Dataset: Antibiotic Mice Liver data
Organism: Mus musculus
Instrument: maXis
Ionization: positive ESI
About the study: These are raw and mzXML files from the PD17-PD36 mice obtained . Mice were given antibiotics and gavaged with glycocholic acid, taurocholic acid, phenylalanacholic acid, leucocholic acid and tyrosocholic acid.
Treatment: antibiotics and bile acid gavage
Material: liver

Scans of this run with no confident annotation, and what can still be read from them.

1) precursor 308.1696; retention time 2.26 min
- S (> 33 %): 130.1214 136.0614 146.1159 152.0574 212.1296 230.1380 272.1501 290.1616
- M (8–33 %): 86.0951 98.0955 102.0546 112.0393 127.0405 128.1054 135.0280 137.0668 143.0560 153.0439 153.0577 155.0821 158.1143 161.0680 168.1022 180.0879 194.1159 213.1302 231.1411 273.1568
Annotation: Losses from the precursor: C6H10O5 to 146.1159, C6H12O6 to 128.1054. Small ions: 168.1022 C9H14NO2+, 136.0614 C5H6N5+, 112.0393 C5H6NO2+, 102.0546 C4H8NO2+. Commonly read as 136.0614 (protonated adenine), though other structures fit. No confident formula. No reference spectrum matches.

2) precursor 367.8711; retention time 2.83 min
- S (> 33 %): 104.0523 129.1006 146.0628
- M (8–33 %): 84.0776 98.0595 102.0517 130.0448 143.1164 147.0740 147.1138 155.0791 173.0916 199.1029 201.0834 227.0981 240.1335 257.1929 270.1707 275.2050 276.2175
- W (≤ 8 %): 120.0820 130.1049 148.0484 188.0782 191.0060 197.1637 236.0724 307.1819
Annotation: No confident formula. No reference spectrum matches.

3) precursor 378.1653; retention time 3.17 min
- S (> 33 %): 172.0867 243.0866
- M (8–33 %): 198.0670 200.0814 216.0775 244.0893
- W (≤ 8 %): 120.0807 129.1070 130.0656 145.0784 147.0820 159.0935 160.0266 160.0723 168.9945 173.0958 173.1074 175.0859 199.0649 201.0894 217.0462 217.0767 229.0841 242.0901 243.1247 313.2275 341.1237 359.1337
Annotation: Small ions: 172.0867 C10H10N3+. Ranked ion formulas (unconfirmed): C18H24N3O6+ (score 0.48, explains 73%). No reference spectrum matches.

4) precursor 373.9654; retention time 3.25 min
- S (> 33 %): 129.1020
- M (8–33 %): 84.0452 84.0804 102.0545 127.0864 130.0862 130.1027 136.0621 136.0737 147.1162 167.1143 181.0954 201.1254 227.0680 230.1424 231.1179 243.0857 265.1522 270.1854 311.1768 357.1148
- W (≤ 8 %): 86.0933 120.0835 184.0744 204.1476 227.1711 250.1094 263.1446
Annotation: Small ions: 147.1162 C11H15+, 130.0862 C6H12NO2+, 129.1020 C6H13N2O+, 127.0864 C6H11N2O+, 102.0545 C4H8NO2+, 84.0804 C5H10N+. Commonly read as 84.0804 (lysine or pipecolate immonium), though other structures fit. No confident formula. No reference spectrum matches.

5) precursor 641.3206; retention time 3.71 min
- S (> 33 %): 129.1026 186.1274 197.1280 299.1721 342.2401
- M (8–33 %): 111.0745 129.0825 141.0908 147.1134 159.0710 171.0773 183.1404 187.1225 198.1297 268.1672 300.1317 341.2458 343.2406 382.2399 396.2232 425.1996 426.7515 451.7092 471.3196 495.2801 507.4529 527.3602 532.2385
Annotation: Small ions: 141.0908 C8H13O2+, 129.1026 C6H13N2O+. No confident formula. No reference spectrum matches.

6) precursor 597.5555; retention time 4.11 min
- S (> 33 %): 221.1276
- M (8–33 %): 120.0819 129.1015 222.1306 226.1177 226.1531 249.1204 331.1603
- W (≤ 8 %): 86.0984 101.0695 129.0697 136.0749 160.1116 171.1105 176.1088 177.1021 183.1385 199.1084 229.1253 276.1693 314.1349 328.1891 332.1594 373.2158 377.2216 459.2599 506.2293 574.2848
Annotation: Ranked ion formulas (unconfirmed): C36H73N2O4+ (score 0.23, explains 30%). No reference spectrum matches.

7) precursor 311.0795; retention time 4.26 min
- S (> 33 %): 108.0441 [C6H6NO+] 156.0759 [C6H10N3O2+ (piece *Nc1cc(OC)nc(OC)n1)]
- M (8–33 %): 109.0453 154.0615 [C6H8N3O2+ (piece *Nc1cc(OC)nc(OC)n1)] 156.0130 173.0599
- W (≤ 8 %): 80.0489 [C5H6N+] 92.0495 [C6H6N+ (piece *c1ccc(N)cc1)] 93.0551 111.0152 120.0522 124.0461 126.0668 137.0280 140.0438 141.0547 [C7H9O3+] 145.0636 157.0477 157.0828 158.0128 172.0700 211.1023 218.0277 [C11H8NO2S+] 230.0749 231.0794 245.1077 246.1058
Annotation: [M+H]+ of C12H14N4O4S, probably Sulfadimethoxine, COc1cc(NS(=O)(=O)c2ccc(N)cc2)nc(OC)n1. Class: Benzene and substituted derivatives.
Possible structures for C12H14N4O4S [M+H]+ (probability): Sulfadimethoxine, COc1cc(NS(=O)(=O)c2ccc(N)cc2)nc(OC)n1 (0.75) | sulphamoprine, COc1cc(OC)nc(NS(=O)(=O)c2ccc(N)cc2)n1 (0.09) | Sulfadoxine, COc1ncnc(NS(=O)(=O)c2ccc(N)cc2)c1OC (0.05) | something else (0.11)

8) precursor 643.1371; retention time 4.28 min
- S (> 33 %): 333.0620
- M (8–33 %): 334.0620 554.2502
- W (≤ 8 %): 111.0445 [C6H7O2+] 130.0465 132.0718 165.1328 173.0960 [C12H13O+] 175.0441 183.0368 202.1179 [C8H16N3O3+] 212.1319 215.1405 [C13H20NaO+] 216.1326 225.1158 226.1530 227.1573 247.1443 333.0098 378.0880 554.1949 556.2366 570.0690 570.2432
Annotation: Ion formula probably C24H28N8NaO8S2+. Class: Benzene and substituted derivatives. Another ion of the same compound would help confirm this.

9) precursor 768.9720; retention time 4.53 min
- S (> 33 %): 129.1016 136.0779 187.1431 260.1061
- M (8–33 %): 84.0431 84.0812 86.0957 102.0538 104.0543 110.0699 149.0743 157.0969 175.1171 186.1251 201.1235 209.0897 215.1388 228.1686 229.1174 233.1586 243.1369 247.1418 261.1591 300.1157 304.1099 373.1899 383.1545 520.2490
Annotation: Small ions: 157.0969 C7H13N2O2+, 86.0957 C5H12N+, 84.0812 C5H10N+. Commonly read as 86.0957 (leucine or isoleucine immonium), 84.0812 (lysine or pipecolate immonium), though other structures fit. No confident formula. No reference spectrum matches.

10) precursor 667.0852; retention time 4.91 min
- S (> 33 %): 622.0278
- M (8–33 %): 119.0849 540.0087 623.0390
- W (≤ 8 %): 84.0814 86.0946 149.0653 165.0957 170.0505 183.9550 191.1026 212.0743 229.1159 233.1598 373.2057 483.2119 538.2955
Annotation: Losses from the precursor: C2H7N to 622.0278. Small ions: 119.0849 C9H11+. No confident formula. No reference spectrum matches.

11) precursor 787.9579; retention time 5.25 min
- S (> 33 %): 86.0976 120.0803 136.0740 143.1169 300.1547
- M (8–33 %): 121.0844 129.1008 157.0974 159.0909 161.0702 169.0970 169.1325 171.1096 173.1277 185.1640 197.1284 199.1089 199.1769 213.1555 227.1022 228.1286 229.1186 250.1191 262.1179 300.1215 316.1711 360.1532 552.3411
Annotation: Small ions: 169.0970 C8H13N2O2+, 159.0909 C10H11N2+, 157.0974 C7H13N2O2+, 120.0803 C8H10N+. Commonly read as 159.0909 (tryptophan immonium), 120.0803 (phenylalanine immonium), though other structures fit. No confident formula. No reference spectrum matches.

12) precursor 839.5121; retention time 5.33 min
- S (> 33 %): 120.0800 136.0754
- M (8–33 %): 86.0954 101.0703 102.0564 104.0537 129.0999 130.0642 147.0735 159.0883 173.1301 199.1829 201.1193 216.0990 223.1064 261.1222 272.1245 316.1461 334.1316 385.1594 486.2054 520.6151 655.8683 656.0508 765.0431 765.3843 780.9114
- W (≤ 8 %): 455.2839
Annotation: Small ions: 136.0754 C8H10NO+, 101.0703 C4H9N2O+. Commonly read as 136.0754 (tyrosine immonium), though other structures fit. No confident formula. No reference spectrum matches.

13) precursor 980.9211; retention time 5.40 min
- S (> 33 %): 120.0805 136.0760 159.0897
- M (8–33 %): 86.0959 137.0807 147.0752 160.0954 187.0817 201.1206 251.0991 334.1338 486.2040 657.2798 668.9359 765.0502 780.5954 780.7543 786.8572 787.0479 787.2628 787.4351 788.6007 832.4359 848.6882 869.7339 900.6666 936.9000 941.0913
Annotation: Small ions: 136.0760 C8H10NO+, 120.0805 C8H10N+, 86.0959 C5H12N+. Commonly read as 136.0760 (tyrosine immonium), 120.0805 (phenylalanine immonium), 86.0959 (leucine or isoleucine immonium), though other structures fit. No confident formula. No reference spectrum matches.

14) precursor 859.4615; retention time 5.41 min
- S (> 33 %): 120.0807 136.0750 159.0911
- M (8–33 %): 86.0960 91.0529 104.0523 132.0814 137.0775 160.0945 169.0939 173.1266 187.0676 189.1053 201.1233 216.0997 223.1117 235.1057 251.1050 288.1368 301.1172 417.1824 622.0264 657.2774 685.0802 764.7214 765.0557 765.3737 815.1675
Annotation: Small ions: 159.0911 C10H11N2+, 120.0807 C8H10N+, 86.0960 C5H12N+. Commonly read as 159.0911 (tryptophan immonium), 120.0807 (phenylalanine immonium), 86.0960 (leucine or isoleucine immonium), though other structures fit. No confident formula. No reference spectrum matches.

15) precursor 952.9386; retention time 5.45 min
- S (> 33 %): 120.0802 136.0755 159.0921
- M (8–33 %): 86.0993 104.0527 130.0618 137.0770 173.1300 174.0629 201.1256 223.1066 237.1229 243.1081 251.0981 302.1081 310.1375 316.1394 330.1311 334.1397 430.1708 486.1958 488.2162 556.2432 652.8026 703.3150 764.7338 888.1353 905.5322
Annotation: Small ions: 136.0755 C8H10NO+, 120.0802 C8H10N+. Commonly read as 136.0755 (tyrosine immonium), 120.0802 (phenylalanine immonium), though other structures fit. No confident formula. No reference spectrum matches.
